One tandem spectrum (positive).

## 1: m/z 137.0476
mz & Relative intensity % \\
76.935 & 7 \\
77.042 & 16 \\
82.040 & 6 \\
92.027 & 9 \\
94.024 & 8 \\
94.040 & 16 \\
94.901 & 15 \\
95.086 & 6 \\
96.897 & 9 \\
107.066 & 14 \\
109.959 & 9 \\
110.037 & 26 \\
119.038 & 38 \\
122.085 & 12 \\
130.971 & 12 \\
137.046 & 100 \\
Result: Likely formula C5H4N4O ([M+H]+, ion C5H5N4O+). tR 5.8 min.

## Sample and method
Source: Mus musculus
Mass spectrometer: maXis
Study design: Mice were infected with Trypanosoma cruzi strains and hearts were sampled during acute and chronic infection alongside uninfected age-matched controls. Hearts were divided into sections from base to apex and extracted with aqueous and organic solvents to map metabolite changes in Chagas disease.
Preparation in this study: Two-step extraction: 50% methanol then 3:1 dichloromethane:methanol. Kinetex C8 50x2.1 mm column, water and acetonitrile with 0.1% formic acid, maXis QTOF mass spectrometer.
Run details: health: uninfected control; material: heart tissue
Study: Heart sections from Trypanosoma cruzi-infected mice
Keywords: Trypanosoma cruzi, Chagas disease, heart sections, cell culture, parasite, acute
